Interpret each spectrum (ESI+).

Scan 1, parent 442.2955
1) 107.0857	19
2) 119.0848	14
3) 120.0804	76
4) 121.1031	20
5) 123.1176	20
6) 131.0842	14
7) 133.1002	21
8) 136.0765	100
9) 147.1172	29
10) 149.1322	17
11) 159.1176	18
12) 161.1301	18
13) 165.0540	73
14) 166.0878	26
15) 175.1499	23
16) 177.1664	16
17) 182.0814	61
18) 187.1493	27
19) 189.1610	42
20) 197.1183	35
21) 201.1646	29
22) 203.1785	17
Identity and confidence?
Ion C27H40NO4+, likely [M+H]+ of C27H39NO4; structure open. Class: Carboxylic acids and derivatives. Eluted at 6.1 min.
Fragment ions: 203.1785 C15H23+ | 201.1646 C15H21+ | 197.1183 C11H17O3+ | 187.1493 C14H19+ | 182.0814 C9H12NO3+ | 175.1499 C13H19+ | 166.0878 C9H12NO2+ | 165.0540 C9H9O3+ | 159.1176 C12H15+ | 149.1322 C11H17+ | 147.1172 C11H15+ | 136.0765 C8H10NO+ | 133.1002 C10H13+ | 131.0842 C10H11+ | 123.1176 C9H15+ | 120.0804 C8H10N+ | 119.0848 C9H11+ | 107.0857 C8H11+

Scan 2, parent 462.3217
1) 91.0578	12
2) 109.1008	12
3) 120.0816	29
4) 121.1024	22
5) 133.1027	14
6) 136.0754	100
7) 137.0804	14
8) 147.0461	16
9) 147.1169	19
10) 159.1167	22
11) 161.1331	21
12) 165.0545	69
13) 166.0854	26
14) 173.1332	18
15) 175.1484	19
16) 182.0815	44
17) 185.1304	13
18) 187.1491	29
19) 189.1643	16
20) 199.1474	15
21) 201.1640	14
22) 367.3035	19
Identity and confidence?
Ion C27H44NO5+, likely [M+H]+ of C27H43NO5; structure open. Eluted at 6.1 min.
Fragment ions: 367.3035 C26H39O+ | 201.1640 C15H21+ | 199.1474 C15H19+ | 189.1643 C14H21+ | 187.1491 C14H19+ | 185.1304 C14H17+ | 182.0815 C9H12NO3+ | 175.1484 C13H19+ | 173.1332 C13H17+ | 166.0854 C9H12NO2+ | 165.0545 C9H9O3+ | 161.1331 C12H17+ | 159.1167 C12H15+ | 147.1169 C11H15+ | 136.0754 C8H10NO+ | 133.1027 C10H13+ | 121.1024 C9H13+ | 120.0816 C8H10N+ | 109.1008 C8H13+

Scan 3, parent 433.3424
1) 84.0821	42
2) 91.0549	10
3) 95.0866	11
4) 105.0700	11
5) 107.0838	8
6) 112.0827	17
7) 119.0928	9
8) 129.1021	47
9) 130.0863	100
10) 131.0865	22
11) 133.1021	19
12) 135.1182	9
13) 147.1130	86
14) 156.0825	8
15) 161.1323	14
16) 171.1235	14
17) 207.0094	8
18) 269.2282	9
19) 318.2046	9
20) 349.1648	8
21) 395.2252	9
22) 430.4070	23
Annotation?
Likely the lipid FA 20:4 amide of lysine (C26H44N2O3, [M+H]+). Eluted at 6.2 min.
Fragment ions: 318.2046 C19H28NO3+ | 269.2282 C20H29+ | 161.1323 C12H17+ | 156.0825 C11H10N+ | 147.1130 C6H15N2O2+ | 135.1182 C10H15+ | 133.1021 C10H13+ | 131.0865 C10H11+ | 130.0863 C6H12NO2+ | 129.1021 C6H13N2O+ | 107.0838 C8H11+ | 105.0700 C8H9+ | 95.0866 C7H11+ | 91.0549 C7H7+ | 84.0821 C5H10N+

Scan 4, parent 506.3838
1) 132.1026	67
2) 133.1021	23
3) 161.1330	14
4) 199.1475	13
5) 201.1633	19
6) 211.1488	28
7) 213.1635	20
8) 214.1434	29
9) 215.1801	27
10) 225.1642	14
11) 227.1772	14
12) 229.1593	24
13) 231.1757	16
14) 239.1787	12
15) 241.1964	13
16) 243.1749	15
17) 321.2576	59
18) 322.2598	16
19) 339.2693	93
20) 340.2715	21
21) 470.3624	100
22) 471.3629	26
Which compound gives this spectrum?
Likely leucinodeoxycholic acid, CC(C)CC(NC(=O)CCC(C)C1CCC2C3CCC4CC(O)CCC4(C)C3CC(O)C12C)C(=O)O or a close isomer (C30H51NO5, [M+H]+). Class: Steroids and steroid derivatives. Eluted at 6.2 min.
Chance of each structure for C30H51NO5 [M+H]+: leucinodeoxycholic acid, CC(C)CC(NC(=O)CCC(C)C1CCC2C3CCC4CC(O)CCC4(C)C3CC(O)C12C)C(=O)O 75% | Ile-DCA, CCC(C)C(NC(=O)CCC(C)C1CCC2C3CCC4CC(O)CCC4(C)C3CC(O)C12C)C(=O)O 3% | something else 22%
Fragment ions: 470.3624 C30H48NO3+ | 243.1749 C17H23O+ | 241.1964 C18H25+ | 239.1787 C18H23+ | 231.1757 C16H23O+ | 229.1593 C16H21O+ | 227.1772 C17H23+ | 225.1642 C17H21+ | 215.1801 C16H23+ | 214.1434 C11H20NO3+ | 213.1635 C16H21+ | 211.1488 C16H19+ | 201.1633 C15H21+ | 199.1475 C15H19+ | 161.1330 C12H17+ | 133.1021 C10H13+ | 132.1026 C6H14NO2+

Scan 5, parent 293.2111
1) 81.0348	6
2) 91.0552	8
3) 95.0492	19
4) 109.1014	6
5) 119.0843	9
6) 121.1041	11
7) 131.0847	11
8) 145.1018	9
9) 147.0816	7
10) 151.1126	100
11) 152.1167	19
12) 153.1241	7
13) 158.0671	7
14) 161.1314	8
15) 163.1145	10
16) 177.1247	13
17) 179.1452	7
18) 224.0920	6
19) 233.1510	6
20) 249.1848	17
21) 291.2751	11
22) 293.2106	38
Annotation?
Ion formula probably C18H29O3+. Eluted at 6.2 min.
Chance of each structure for C18H28O3 [M+H]+: Mueggelone, CCC=CCC1OC1C=CC1CCCCCCCC(=O)O1 9% | 12,13(S)-EOTrE, CCC=CCC1OC1=CC=CCCCCCCCC(=O)O 7% | something else 84%
Fragment ions: 293.2106 C18H29O3+ (precursor) | 249.1848 C16H25O2+ | 233.1510 C15H21O2+ | 161.1314 C12H17+ | 151.1126 C10H15O+ | 147.0816 C10H11O+ | 145.1018 C11H13+ | 131.0847 C10H11+ | 119.0843 C9H11+ | 109.1014 C8H13+ | 95.0492 C6H7O+ | 91.0552 C7H7+ | 81.0348 C5H5O+

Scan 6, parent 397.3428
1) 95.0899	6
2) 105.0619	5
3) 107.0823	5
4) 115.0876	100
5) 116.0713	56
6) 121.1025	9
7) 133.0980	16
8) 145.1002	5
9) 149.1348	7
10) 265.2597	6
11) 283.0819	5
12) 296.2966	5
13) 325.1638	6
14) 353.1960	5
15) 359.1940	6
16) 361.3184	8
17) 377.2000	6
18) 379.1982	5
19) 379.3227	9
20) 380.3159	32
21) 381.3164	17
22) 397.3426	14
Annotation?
Tentatively the lipid FA 18:1 amide of ornithine (C23H44N2O3, [M+H]+). Eluted at 6.2 min.
Fragment ions: 397.3426 C23H45N2O3+ (precursor) | 380.3159 C23H42NO3+ | 361.3184 C23H41N2O+ | 296.2966 C19H38NO+ | 145.1002 C11H13+ | 133.0980 C5H13N2O2+ | 121.1025 C9H13+ | 116.0713 C5H10NO2+ | 115.0876 C5H11N2O+ | 107.0823 C3H11N2O2+

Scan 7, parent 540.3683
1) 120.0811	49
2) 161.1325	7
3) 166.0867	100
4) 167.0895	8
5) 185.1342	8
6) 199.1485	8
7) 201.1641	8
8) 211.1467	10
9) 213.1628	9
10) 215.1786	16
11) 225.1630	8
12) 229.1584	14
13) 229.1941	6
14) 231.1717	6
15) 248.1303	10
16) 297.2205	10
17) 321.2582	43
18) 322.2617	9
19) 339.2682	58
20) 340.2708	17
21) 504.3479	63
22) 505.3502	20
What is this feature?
Likely Phe-DCA, CC(CCC(=O)NC(Cc1ccccc1)C(=O)O)C1CCC2C3CCC4CC(O)CCC4(C)C3CC(O)C12C (C33H49NO5, [M+H]+). Class: Steroids and steroid derivatives. Eluted at 6.2 min.
Chance of each structure for C33H49NO5 [M+H]+: Phe-DCA, CC(CCC(=O)NC(Cc1ccccc1)C(=O)O)C1CCC2C3CCC4CC(O)CCC4(C)C3CC(O)C12C 73% | Phenylalanine conjugated chenodeoxycholic acid, CC(CCC(=O)NC(Cc1ccccc1)C(=O)O)C1CCC2C3C(O)CC4CC(O)CCC4(C)C3CCC12C 4% | something else 23%
Fragment ions: 504.3479 C33H46NO3+ | 339.2682 C24H35O+ | 321.2582 C24H33+ | 297.2205 C21H29O+ | 248.1303 C14H18NO3+ (piece *C(C)CCC(=O)NC(Cc1ccccc1)C(=O)O) | 231.1717 C16H23O+ | 229.1941 C17H25+ | 229.1584 C16H21O+ | 225.1630 C17H21+ | 215.1786 C16H23+ | 213.1628 C16H21+ | 211.1467 C16H19+ | 201.1641 C15H21+ | 199.1485 C15H19+ | 185.1342 C14H17+ | 166.0867 C9H12NO2+ (piece *NC(Cc1ccccc1)C(=O)O) | 161.1325 C12H17+ | 120.0811 C8H10N+ phenylalanine immonium

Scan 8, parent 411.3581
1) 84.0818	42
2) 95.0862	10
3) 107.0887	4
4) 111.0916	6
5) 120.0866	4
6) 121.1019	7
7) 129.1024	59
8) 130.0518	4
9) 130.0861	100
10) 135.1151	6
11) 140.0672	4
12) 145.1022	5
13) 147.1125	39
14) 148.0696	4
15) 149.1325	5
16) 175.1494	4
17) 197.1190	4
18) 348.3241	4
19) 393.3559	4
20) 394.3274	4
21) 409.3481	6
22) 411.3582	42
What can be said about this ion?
Likely the lipid FA 18:1 amide of lysine (C24H46N2O3, [M+H]+). Eluted at 6.3 min.
Fragment ions: 411.3582 C24H47N2O3+ (precursor) | 394.3274 C24H44NO3+ | 175.1494 C13H19+ | 149.1325 C11H17+ | 147.1125 C6H15N2O2+ | 145.1022 C11H13+ | 135.1151 C10H15+ | 130.0861 C6H12NO2+ | 129.1024 C6H13N2O+ | 121.1019 C9H13+ | 111.0916 C6H11N2+ | 95.0862 C7H11+ | 84.0818 C5H10N+

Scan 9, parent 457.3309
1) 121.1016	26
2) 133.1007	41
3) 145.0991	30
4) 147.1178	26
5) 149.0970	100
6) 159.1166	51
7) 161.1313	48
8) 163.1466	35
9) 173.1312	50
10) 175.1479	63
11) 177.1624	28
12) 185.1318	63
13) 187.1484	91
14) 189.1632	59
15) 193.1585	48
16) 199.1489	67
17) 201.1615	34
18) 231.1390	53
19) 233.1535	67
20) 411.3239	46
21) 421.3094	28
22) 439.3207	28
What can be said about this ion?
Ion C29H45O4+, likely [M+H]+ of C29H44O4; structure open. Eluted at 6.4 min.
Chance of each structure for C29H44O4 [M+H]+: 30-Norhederagenin, C=C1CCC2(C(=O)O)CCC3(C)C(=CCC4C5(C)CCC(O)C(C)(CO)C5CCC43C)C2C1 11% | CC(C)=CCCC1=C2C(CC3(C)C2CC(O)C2C4(C)CCC(O)C(C)C4CCC23C)OC1=O 4% | something else 85%
Fragment ions: 439.3207 C29H43O3+ | 421.3094 C29H41O2+ | 411.3239 C28H43O2+ | 233.1535 C15H21O2+ | 231.1390 C15H19O2+ | 201.1615 C15H21+ | 199.1489 C15H19+ | 193.1585 C13H21O+ | 189.1632 C14H21+ | 187.1484 C14H19+ | 185.1318 C14H17+ | 177.1624 C13H21+ | 175.1479 C13H19+ | 173.1312 C13H17+ | 163.1466 C12H19+ | 161.1313 C12H17+ | 159.1166 C12H15+ | 149.0970 C10H13O+ | 147.1178 C11H15+ | 133.1007 C10H13+ | 121.1016 C9H13+

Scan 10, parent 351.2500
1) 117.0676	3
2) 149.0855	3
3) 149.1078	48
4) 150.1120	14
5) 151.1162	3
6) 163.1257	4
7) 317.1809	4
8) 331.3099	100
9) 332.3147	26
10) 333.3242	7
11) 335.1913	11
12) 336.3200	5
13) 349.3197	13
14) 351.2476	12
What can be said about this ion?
Ion formula C19H36NaO4+; adduct and structure open. This ion alone may not settle the call. Some main peaks are unassigned, so the spectrum may be mixed. Eluted at 6.4 min.

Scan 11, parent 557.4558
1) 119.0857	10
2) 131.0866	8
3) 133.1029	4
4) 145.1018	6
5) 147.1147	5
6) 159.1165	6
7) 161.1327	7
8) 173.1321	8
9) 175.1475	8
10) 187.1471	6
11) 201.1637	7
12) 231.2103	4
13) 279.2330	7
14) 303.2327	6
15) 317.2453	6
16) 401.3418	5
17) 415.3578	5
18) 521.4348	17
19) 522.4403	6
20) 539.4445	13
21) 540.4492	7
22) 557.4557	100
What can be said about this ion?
Ion formula probably C36H61O4+. Eluted at 6.5 min.
Fragment ions: 557.4557 C36H61O4+ (precursor) | 539.4445 C36H59O3+ | 521.4348 C36H57O2+ | 415.3578 C28H47O2+ | 401.3418 C27H45O2+ | 317.2453 C21H33O2+ | 303.2327 C20H31O2+ | 279.2330 C18H31O2+ | 231.2103 C17H27+ | 201.1637 C15H21+ | 187.1471 C14H19+ | 175.1475 C13H19+ | 173.1321 C13H17+ | 161.1327 C12H17+ | 159.1165 C12H15+ | 145.1018 C11H13+ | 133.1029 C10H13+ | 131.0866 C10H11+ | 119.0857 C9H11+

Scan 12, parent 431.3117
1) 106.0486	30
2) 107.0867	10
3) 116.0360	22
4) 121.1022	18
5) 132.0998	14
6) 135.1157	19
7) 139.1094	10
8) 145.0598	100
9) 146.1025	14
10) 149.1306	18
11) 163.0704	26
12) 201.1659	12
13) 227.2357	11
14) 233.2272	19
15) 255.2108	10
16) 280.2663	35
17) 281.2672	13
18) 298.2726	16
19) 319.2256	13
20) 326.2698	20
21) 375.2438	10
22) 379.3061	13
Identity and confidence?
Tentatively N-3-hydroxy-13-methyl-hexadecanoyl glycyl-serine, CC(C)CCCCCCCCCCCC(O)CC(=O)NCC(=O)NC(CO)C(=O)O or a related isomer (C22H42N2O6, [M+H]+). Class: Carboxylic acids and derivatives. This scan alone may not settle the call. Eluted at 6.5 min.
Chance of each structure for C22H42N2O6 [M+H]+: N-3-hydroxy-13-methyl-hexadecanoyl glycyl-serine, CC(C)CCCCCCCCCCCC(O)CC(=O)NCC(=O)NC(CO)C(=O)O 52% | CCCCCCCCCCCCCCC(O)CC(=O)NCC(=O)NC(CO)C(=O)O (in silico) 3% | something else 45%
Fragment ions: 326.2698 C19H36NO3+ | 298.2726 C18H36NO2+ | 280.2663 C18H34NO+ | 255.2108 C19H27+ | 233.2272 C17H29+ | 227.2357 C15H31O+ | 201.1659 C15H21+ | 163.0704 C5H11N2O4+ | 149.1306 C11H17+ | 145.0598 C5H9N2O3+ | 135.1157 C10H15+ | 121.1022 C9H13+ | 107.0867 C8H11+ | 106.0486 C3H8NO3+

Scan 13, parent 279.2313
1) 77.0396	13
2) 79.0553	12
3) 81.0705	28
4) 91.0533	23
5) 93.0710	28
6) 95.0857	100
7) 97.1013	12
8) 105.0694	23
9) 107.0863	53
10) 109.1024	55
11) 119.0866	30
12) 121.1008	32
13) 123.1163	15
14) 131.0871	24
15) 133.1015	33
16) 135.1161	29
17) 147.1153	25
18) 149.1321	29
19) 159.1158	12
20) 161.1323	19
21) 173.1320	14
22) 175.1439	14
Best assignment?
Tentatively the lipid FA 18:3 (C18H30O2, [M+H]+). Eluted at 6.6 min.
Fragment ions: 161.1323 C12H17+ | 149.1321 C11H17+ | 147.1153 C11H15+ | 135.1161 C10H15+ | 133.1015 C10H13+ | 131.0871 C10H11+ | 123.1163 C9H15+ | 121.1008 C9H13+ | 119.0866 C9H11+ | 109.1024 C8H13+ | 107.0863 C8H11+ | 105.0694 C8H9+ | 97.1013 C7H13+ | 95.0857 C7H11+ | 93.0710 C7H9+ | 91.0533 C7H7+ | 81.0705 C6H9+ | 79.0553 C6H7+ | 77.0396 C6H5+

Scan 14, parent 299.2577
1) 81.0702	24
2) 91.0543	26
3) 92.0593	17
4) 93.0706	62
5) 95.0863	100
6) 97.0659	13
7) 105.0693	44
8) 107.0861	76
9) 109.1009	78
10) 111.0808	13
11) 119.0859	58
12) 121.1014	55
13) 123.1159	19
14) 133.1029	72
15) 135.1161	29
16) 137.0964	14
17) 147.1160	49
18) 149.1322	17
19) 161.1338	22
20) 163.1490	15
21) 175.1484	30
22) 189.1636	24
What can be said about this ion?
Tentatively the lipid FA 18:1;O (C18H34O3, [M+H]+). Eluted at 6.6 min.
Fragment ions: 163.1490 C12H19+ | 161.1338 C12H17+ | 149.1322 C11H17+ | 147.1160 C11H15+ | 137.0964 C9H13O+ | 135.1161 C10H15+ | 133.1029 C10H13+ | 123.1159 C9H15+ | 121.1014 C9H13+ | 119.0859 C9H11+ | 111.0808 C7H11O+ | 109.1009 C8H13+ | 107.0861 C8H11+ | 105.0693 C8H9+ | 97.0659 C6H9O+ | 95.0863 C7H11+ | 93.0706 C7H9+ | 91.0543 C7H7+ | 81.0702 C6H9+

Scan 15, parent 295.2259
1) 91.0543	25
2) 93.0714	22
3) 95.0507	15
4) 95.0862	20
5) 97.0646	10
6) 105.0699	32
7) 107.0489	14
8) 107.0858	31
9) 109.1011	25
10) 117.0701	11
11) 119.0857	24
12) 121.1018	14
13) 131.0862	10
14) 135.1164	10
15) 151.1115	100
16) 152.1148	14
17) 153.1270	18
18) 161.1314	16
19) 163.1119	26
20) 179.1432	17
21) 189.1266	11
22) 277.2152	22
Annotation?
Ion C18H31O3+, likely [M+H]+ of C18H30O3; structure open. Eluted at 6.7 min.
Fragment ions: 277.2152 C18H29O2+ | 179.1432 C12H19O+ | 163.1119 C11H15O+ | 161.1314 C12H17+ | 153.1270 C10H17O+ | 151.1115 C10H15O+ | 135.1164 C10H15+ | 131.0862 C10H11+ | 121.1018 C9H13+ | 119.0857 C9H11+ | 117.0701 C9H9+ | 109.1011 C8H13+ | 107.0858 C8H11+ | 107.0489 C7H7O+ | 105.0699 C8H9+ | 97.0646 C6H9O+ | 95.0862 C7H11+ | 95.0507 C6H7O+ | 93.0714 C7H9+ | 91.0543 C7H7+

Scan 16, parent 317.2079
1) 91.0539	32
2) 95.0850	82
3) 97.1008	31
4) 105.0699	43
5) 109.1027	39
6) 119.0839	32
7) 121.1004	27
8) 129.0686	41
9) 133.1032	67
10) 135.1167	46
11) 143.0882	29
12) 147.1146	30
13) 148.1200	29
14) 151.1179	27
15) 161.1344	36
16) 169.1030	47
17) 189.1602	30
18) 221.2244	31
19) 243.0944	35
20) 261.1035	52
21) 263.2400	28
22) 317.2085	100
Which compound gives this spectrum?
Tentatively the lipid FA 18:3;O (C18H30O3, [M+Na]+). This ion alone may not settle the call. Eluted at 6.7 min.
Fragment ions: 317.2085 C18H30NaO3+ (precursor) | 169.1030 C13H13+ | 135.1167 C10H15+ | 109.1027 C8H13+ | 105.0699 C8H9+ | 97.1008 C7H13+ | 95.0850 C7H11+ | 91.0539 C7H7+

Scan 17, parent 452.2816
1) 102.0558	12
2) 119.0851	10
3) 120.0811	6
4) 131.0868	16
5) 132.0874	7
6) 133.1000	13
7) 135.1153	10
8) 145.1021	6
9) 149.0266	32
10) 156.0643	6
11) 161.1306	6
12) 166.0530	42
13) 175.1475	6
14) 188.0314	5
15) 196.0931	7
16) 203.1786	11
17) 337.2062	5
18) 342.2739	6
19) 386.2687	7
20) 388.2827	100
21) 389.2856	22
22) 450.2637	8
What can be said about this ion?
Ion formula probably C25H42NO4S+. This scan alone may not settle the call. Eluted at 6.7 min.
Fragment ions: 388.2827 C24H38NO3+ | 203.1786 C15H23+ | 175.1475 C13H19+ | 166.0530 C5H12NO3S+ | 161.1306 C12H17+ | 156.0643 C7H10NO3+ | 149.0266 C5H9O3S+ | 145.1021 C11H13+ | 135.1153 C10H15+ | 133.1000 C10H13+ | 131.0868 C10H11+ | 120.0811 C8H10N+ | 119.0851 C9H11+ | 102.0558 C4H8NO2+

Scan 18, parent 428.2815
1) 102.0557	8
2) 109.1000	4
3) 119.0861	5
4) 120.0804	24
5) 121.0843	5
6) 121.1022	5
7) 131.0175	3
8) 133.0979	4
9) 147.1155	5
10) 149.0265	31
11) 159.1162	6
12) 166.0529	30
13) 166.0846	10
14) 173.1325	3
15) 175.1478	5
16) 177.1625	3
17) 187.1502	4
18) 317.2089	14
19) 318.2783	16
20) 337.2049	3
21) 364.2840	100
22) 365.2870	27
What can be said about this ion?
Ion formula probably C23H42NO4S+. This scan alone may not settle the call. Eluted at 6.8 min.
Fragment ions: 318.2783 C21H36NO+ | 317.2089 C20H29O3+ | 175.1478 C13H19+ | 166.0846 C9H12NO2+ | 166.0529 C5H12NO3S+ | 159.1162 C12H15+ | 149.0265 C5H9O3S+ | 147.1155 C11H15+ | 121.1022 C9H13+ | 120.0804 C8H10N+ | 119.0861 C9H11+ | 102.0557 C4H8NO2+

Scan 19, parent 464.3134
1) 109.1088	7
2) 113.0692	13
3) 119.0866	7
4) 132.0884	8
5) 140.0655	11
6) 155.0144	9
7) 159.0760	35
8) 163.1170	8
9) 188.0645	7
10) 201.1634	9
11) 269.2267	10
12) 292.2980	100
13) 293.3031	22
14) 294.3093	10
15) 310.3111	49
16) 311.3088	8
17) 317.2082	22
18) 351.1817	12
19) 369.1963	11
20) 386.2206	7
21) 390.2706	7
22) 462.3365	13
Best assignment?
Tentatively the lipid LPE O-18:2 (C23H46NO6P, [M+H]+). Eluted at 6.8 min.
Fragment ions: 317.2082 C20H29O3+ | 310.3111 C20H40NO+ | 292.2980 C20H38N+ | 269.2267 C20H29+ | 201.1634 C15H21+ | 119.0866 C9H11+

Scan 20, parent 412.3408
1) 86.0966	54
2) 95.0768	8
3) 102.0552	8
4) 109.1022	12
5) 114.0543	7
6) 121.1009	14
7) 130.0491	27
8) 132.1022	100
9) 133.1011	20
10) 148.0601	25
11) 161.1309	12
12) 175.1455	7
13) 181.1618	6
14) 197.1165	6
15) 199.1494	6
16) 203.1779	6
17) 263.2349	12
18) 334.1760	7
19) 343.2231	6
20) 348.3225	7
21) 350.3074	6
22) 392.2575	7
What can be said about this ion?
Ion formula probably C24H46NO4+. Class: Carboxylic acids and derivatives. Eluted at 6.8 min.
Fragment ions: 350.3074 C22H40NO2+ | 348.3225 C23H42NO+ | 263.2349 C18H31O+ | 203.1779 C15H23+ | 199.1494 C15H19+ | 197.1165 C11H17O3+ | 161.1309 C12H17+ | 148.0601 C5H10NO4+ | 133.1011 C10H13+ | 132.1022 C6H14NO2+ | 130.0491 C5H8NO3+ | 121.1009 C9H13+ | 114.0543 C5H8NO2+ | 109.1022 C8H13+ | 102.0552 C4H8NO2+ | 86.0966 C5H12N+

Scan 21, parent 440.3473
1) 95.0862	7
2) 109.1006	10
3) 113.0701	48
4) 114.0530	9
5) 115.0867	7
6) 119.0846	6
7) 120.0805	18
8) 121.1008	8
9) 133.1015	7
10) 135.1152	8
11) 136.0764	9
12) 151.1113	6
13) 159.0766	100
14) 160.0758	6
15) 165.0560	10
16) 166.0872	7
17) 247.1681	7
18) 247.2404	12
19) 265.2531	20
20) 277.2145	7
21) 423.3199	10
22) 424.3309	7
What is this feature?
Tentatively the lipid FA 18:1 amide of citrulline (C24H45N3O4, [M+H]+). Eluted at 6.9 min.
Fragment ions: 423.3199 C24H43N2O4+ | 265.2531 C18H33O+ | 247.1681 C11H23N2O4+ | 166.0872 C9H12NO2+ | 165.0560 C9H9O3+ | 160.0758 C10H10NO+ | 159.0766 C6H11N2O3+ | 151.1113 C10H15O+ | 136.0764 C8H10NO+ | 135.1152 C10H15+ | 133.1015 C10H13+ | 121.1008 C9H13+ | 120.0805 C8H10N+ | 119.0846 C9H11+ | 115.0867 C5H11N2O+ | 113.0701 C5H9N2O+ | 109.1006 C8H13+ | 95.0862 C7H11+

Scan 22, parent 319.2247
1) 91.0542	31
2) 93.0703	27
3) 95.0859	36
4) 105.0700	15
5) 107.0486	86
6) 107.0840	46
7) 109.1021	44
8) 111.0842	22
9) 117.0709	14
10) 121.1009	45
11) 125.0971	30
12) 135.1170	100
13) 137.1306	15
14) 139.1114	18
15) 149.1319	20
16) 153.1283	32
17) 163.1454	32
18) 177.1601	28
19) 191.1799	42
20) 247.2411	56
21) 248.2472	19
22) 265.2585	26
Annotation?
Ion formula probably C20H31O3+. Eluted at 7.0 min.
Fragment ions: 247.2411 C18H31+ | 191.1799 C14H23+ | 153.1283 C10H17O+ | 149.1319 C11H17+ | 139.1114 C9H15O+ | 137.1306 C10H17+ | 135.1170 C10H15+ | 125.0971 C8H13O+ | 121.1009 C9H13+ | 117.0709 C9H9+ | 109.1021 C8H13+ | 107.0840 C8H11+ | 107.0486 C7H7O+ | 105.0700 C8H9+ | 95.0859 C7H11+ | 93.0703 C7H9+ | 91.0542 C7H7+

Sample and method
Species: Mus musculus
Acquired on: impact
Study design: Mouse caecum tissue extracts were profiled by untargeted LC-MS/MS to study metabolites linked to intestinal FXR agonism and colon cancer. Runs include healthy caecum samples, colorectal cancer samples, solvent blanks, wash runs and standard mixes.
Health: healthy
Material: caecum tissue
Method: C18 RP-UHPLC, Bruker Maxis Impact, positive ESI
Extract: methanol-water (1:1)
Project: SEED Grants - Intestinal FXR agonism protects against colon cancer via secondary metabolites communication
Keywords: SEED Grants, Mouse, GNPS, Metabolomics
